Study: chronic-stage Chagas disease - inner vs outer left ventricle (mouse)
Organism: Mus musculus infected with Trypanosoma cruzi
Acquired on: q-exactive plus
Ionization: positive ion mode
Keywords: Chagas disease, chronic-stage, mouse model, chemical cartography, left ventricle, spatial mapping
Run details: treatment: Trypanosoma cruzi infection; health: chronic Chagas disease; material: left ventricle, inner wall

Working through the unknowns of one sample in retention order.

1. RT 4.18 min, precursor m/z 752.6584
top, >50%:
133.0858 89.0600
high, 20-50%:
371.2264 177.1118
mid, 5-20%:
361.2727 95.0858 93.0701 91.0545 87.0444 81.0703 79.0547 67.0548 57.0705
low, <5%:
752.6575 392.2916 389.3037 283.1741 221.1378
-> Small ions: 95.0858 C7H11+, 93.0701 C7H9+, 91.0545 C7H7+, 89.0600 C4H9O2+, 87.0444 C4H7O2+, 81.0703 C6H9+, 79.0547 C6H7+, 67.0548 C5H7+, 57.0705 C4H9+. No formula scored well. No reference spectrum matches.

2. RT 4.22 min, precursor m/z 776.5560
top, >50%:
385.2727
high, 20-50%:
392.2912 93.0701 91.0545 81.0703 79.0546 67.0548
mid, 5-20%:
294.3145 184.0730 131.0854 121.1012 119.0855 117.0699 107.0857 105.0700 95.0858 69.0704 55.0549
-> Best ion formula, uncertain: C45H79NO7P+. Class: Glycerophospholipids. (p = 0.85).
Fragment ions: 392.2912 = C24H40O4+• | 184.0730 = C5H15NO4P+ | 131.0854 = C10H11+ | 121.1012 = C9H13+ | 119.0855 = C9H11+ | 117.0699 = C9H9+ | 107.0857 = C8H11+ | 105.0700 = C8H9+ | 95.0858 = C7H11+ | 93.0701 = C7H9+ | 91.0545 = C7H7+ | 81.0703 = C6H9+ | 79.0546 = C6H7+ | 69.0704 = C5H9+ | 67.0548 = C5H7+ | 55.0549 = C4H7+

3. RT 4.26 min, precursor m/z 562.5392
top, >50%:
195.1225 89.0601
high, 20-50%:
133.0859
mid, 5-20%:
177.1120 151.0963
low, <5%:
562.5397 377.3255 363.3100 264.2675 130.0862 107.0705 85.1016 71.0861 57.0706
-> Small ions: 89.0601 C4H9O2+. No formula scored well. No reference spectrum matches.

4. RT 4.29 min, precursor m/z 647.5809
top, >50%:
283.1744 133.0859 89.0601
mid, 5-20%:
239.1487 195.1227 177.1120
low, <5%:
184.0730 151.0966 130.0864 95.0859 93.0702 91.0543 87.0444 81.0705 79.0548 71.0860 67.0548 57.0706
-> Small ions: 89.0601 C4H9O2+. No formula scored well. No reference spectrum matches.

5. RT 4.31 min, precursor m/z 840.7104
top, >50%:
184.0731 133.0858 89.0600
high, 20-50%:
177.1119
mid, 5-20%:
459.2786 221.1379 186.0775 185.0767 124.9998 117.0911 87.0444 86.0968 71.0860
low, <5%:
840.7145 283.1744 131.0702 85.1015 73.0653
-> Small ions: 117.0911 C6H13O2+, 89.0600 C4H9O2+, 87.0444 C4H7O2+, 86.0968 C5H12N+, 71.0860 C5H11+. No formula scored well. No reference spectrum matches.

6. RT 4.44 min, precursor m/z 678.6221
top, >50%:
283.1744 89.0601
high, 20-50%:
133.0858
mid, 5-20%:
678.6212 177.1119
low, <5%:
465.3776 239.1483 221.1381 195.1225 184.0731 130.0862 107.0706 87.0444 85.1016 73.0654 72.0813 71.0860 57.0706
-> Small ions: 89.0601 C4H9O2+. No formula scored well. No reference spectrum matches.

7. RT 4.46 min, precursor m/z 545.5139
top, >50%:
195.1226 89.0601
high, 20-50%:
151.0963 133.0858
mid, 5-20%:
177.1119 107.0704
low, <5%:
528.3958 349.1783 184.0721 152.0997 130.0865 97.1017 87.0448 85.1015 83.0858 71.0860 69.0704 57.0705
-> [M+H]+ of C33H68O5; a weak lead is 2-[2-[2-(2-pentacosoxyethoxy)ethoxy]ethoxy]ethanol, CCCCCCCCCCCCCCCCCCCCCCCCCOCCOCCOCCOCCO or something close to it. (p = 0.53).
Fragment ions: 195.1226 = C8H19O5+ | 151.0963 = C6H15O4+ | 107.0704 = C4H11O3+

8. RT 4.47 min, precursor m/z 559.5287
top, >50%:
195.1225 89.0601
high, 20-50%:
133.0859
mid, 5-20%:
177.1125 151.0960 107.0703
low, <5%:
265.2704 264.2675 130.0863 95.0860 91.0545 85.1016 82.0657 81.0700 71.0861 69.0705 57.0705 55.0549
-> Best ion formula, uncertain: C34H71O5+. (p = 0.68).
Fragment ions: 195.1225 = C8H19O5+ | 151.0960 = C6H15O4+ | 107.0703 = C4H11O3+ | 57.0705 = C4H9+
Candidates for C34H70O5 [M+H]+, with the chance of each: CCCCCCCCCCCCCCCCCCCCCCCCCCOCCOCCOCCOCCO (in silico): 17% | not listed: 83%
